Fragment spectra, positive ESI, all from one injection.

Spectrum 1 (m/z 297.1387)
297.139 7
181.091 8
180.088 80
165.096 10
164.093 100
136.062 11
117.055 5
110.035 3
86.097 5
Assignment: Ion formula probably C12H18N5O4+. What was isolated is the M+1 isotope of that ion. Retention 1.2 min.

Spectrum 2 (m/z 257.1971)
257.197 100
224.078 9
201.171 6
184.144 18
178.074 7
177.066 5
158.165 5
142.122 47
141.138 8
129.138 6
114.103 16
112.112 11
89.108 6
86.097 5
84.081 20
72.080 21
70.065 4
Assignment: Likely formula C12H24N4O2 ([M+H]+, ion C12H25N4O2+). Retention 1.6 min.
Peaks: 257.197 C12H25N4O2+ precursor | 201.171 C9H21N4O+ loss of C3H4O | 184.144 C9H18N3O+ loss of C3H7NO | 158.165 C8H20N3+ loss of C4H5NO2 | 142.122 C8H16NO+ | 141.138 C8H17N2+ | 129.138 C7H17N2+ | 114.103 C5H12N3+ | 112.112 C7H14N+ | 89.108 C4H13N2+ | 86.097 C5H12N+ | 84.081 C5H10N+ | 72.080 C4H10N+ | 70.065 C4H8N+

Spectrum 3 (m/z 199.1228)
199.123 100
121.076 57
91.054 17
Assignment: Likely formula C13H14N2 ([M+H]+, ion C13H15N2+). Retention 2.3 min.
Peaks: 199.123 C13H15N2+ precursor | 121.076 C7H9N2+ loss of C6H6 | 91.054 C7H7+

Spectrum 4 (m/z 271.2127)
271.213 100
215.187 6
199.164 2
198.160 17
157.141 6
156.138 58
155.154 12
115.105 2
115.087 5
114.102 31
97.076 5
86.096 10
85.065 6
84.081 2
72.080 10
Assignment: Likely formula C13H26N4O2 ([M+H]+, ion C13H27N4O2+). Retention 3.8 min.
Peaks: 271.213 C13H27N4O2+ precursor | 215.187 C10H23N4O+ loss of C3H4O | 198.160 C10H20N3O+ loss of C3H7NO | 156.138 C9H18NO+ | 155.154 C9H19N2+ | 115.087 C5H11N2O+ | 114.102 C5H12N3+ | 97.076 C5H9N2+ | 86.096 C5H12N+ | 85.065 C5H9O+ | 72.080 C4H10N+

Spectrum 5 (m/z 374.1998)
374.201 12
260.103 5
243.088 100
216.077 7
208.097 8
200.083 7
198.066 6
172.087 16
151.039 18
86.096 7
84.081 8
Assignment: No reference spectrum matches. Formula: undetermined. Fragments with one fitting formula: 172.087 C10H10N3+, 86.096 C5H12N+, 84.081 C5H10N+. Retention 4.0 min.

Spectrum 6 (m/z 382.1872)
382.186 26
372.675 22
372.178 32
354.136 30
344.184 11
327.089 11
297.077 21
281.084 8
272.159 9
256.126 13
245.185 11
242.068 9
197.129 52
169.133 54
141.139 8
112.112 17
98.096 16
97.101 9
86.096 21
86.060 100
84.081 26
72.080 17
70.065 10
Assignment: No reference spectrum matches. Formula: undetermined. Fragments with one fitting formula: 169.133 C9H17N2O+, 112.112 C7H14N+, 98.096 C6H12N+, 97.101 C7H13+, 86.096 C5H12N+, 86.060 C4H8NO+, 84.081 C5H10N+, 72.080 C4H10N+, 70.065 C4H8N+. Possible markers: 86.096 (leucine or isoleucine immonium), 84.081 (lysine or pipecolate immonium). Retention 4.0 min.

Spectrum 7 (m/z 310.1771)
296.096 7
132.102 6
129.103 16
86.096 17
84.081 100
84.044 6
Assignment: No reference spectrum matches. Tentative formulas, best first: C13H29NO5P+ (74% of fragment height). Fragments with one fitting formula: 132.102 C6H14NO2+, 86.096 C5H12N+, 84.081 C5H10N+, 84.044 C4H6NO+. Possible markers: 86.096 (leucine or isoleucine immonium), 84.081 (lysine or pipecolate immonium). Retention 4.1 min.

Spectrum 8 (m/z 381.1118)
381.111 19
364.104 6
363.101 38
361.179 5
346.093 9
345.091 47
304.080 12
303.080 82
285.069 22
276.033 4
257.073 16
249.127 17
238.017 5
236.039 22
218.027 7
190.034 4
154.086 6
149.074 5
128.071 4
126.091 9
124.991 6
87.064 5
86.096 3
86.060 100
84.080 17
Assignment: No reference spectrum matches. Formula: undetermined. Losses from the precursor: H2O to 363.101, 2 H2O to 345.091. Fragments with one fitting formula: 154.086 C8H12NO2+, 126.091 C7H12NO+, 86.060 C4H8NO+, 84.080 C5H10N+. Possible markers: 84.080 (lysine or pipecolate immonium). Retention 4.4 min.

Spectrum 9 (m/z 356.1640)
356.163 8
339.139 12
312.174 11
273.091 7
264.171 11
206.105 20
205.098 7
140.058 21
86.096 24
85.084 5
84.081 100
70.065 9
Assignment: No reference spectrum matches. Tentative formulas, best first: C16H26N3O4S+ (75% of fragment height); C24H22NO2+ (54% of fragment height). If C16H26N3O4S+: fragments: 312.174 C15H26N3O2S+, 273.091 C11H17N2O4S+, 264.171 C14H22N3O2+, 86.096 C5H12N+, 84.081 C5H10N+, 70.065 C4H8N+. Losses from the precursor: CO2 to 312.174. Retention 4.5 min.

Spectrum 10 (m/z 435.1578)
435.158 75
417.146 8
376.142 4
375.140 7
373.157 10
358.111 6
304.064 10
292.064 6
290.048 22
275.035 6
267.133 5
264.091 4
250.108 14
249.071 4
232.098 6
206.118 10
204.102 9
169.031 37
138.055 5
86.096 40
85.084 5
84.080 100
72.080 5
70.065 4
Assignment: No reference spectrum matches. Formula: undetermined. Fragments with one fitting formula: 138.055 C7H8NO2+, 86.096 C5H12N+, 84.080 C5H10N+, 72.080 C4H10N+. Possible markers: 86.096 (leucine or isoleucine immonium), 84.080 (lysine or pipecolate immonium). Retention 4.8 min.

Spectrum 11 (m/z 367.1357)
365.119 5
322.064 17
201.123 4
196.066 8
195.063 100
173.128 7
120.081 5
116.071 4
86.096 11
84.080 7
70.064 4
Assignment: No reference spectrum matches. Tentative formulas, best first: C14H19N6O6+ (62% of fragment height). Fragments with one fitting formula: 173.128 C8H17N2O2+, 86.096 C5H12N+. Retention 4.9 min.

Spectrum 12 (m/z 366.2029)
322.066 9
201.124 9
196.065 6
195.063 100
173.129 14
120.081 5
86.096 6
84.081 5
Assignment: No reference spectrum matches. Formula: undetermined. Fragments with one fitting formula: 120.081 C8H10N+, 86.096 C5H12N+. Retention 5.0 min.

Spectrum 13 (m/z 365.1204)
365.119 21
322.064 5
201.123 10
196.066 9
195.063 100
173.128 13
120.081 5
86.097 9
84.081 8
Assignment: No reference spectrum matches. Tentative formulas, best first: C14H17N6O6+ (73% of fragment height). Fragments with one fitting formula: 173.128 C8H17N2O2+, 84.081 C5H10N+. Retention 5.0 min.

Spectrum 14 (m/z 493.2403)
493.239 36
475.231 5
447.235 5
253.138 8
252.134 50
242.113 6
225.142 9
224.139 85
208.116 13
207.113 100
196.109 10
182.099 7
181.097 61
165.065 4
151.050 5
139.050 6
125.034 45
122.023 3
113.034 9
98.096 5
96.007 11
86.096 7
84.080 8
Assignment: Ion formula probably C22H33N6O7+. Retention 5.2 min.
Peaks: 493.239 C22H33N6O7+ precursor | 447.235 C21H31N6O5+ loss of CH2O2 | 252.134 C12H18N3O3+ | 242.113 C10H16N3O4+ | 224.139 C11H18N3O2+ | 207.113 C11H15N2O2+ | 196.109 C9H14N3O2+ | 181.097 C9H13N2O2+ | 165.065 C8H9N2O2+ | 151.050 C7H7N2O2+ | 139.050 C6H7N2O2+ | 125.034 C5H5N2O2+ | 113.034 C4H5N2O2+ | 98.096 C6H12N+ | 96.007 C4H2NO2+ | 86.096 C5H12N+ | 84.080 C5H10N+

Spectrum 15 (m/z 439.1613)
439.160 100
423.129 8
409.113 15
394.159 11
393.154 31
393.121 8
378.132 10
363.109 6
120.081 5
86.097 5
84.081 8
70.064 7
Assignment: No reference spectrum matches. Formula: undetermined. Fragments with one fitting formula: 120.081 C8H10N+, 86.097 C5H12N+, 84.081 C5H10N+. Possible markers: 120.081 (phenylalanine immonium), 86.097 (leucine or isoleucine immonium), 84.081 (lysine or pipecolate immonium). Retention 5.2 min.

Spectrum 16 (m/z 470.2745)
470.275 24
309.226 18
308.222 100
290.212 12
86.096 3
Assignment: Likely formula C24H39NO8 ([M+H]+, ion C24H40NO8+). Retention 5.6 min.
Peaks: 470.275 C24H40NO8+ precursor | 308.222 C18H30NO3+ | 290.212 C18H28NO2+

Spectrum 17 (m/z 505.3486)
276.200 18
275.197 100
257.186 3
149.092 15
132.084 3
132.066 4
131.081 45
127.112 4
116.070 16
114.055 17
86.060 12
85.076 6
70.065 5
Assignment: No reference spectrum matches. Tentative formulas, best first: C25H49N2O8+ (87% of fragment height). If C25H49N2O8+: main product ions: 275.197 C13H27N2O4+, 149.092 C5H13N2O3+, 131.081 C5H11N2O2+, 116.070 C5H10NO2+, 114.055 C5H8NO2+, 86.060 C4H8NO+, 85.076 C4H9N2+, 70.065 C4H8N+. Retention 5.9 min.

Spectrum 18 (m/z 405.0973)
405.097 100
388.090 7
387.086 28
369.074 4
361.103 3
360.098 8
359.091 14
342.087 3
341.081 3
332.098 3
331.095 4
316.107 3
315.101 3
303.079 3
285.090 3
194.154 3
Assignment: Likely formula C23H16O7 ([M+H]+, ion C23H17O7+). Retention 6.0 min.
Chance of each structure for C23H16O7 [M+H]+: 0.08 Cc1c(O)c(C)c(C(=O)O)c2c1Oc1cc(O)ccc1C21OC(=O)c2ccccc21 | 0.04 Cc1c(O)ccc2c1Oc1c(ccc(O)c1C)C21OC(=O)c2c(C(=O)O)cccc21 | 0.03 Cc1c(C)c2c(c(C(=O)O)c1O)Oc1cc(O)ccc1C21OC(=O)c2ccccc21 | 0.85 something else
Peaks: 405.097 C23H17O7+ precursor | 387.086 C23H15O6+ loss of H2O | 359.091 C22H15O5+ loss of CH2O2 | 341.081 C22H13O4+ loss of CH2O2 + H2O | 315.101 C21H15O3+ loss of C2H2O4 | 285.090 C20H13O2+

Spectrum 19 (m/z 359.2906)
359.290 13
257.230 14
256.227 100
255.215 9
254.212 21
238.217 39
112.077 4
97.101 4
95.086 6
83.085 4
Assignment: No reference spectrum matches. Tentative formulas, best first: C19H39N2O4+ (75% of fragment height). Top candidate: [M+H]+ of C19H38N2O4. If C19H39N2O4+: peaks explained: 256.227 C15H30NO2+, 254.212 C15H28NO2+, 238.217 C15H28NO+, 97.101 C7H13+, 95.086 C7H11+, 83.085 C6H11+. Retention 6.0 min.

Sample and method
Source: Burkholderia cenocepacia
Instrument: impact II
Genotype: hmgA mutant (pyomelanin-producing)
Medium: synthetic CF sputum medium (SCFM2)
Strain: K56-2
Method: positive mode, impact II
Data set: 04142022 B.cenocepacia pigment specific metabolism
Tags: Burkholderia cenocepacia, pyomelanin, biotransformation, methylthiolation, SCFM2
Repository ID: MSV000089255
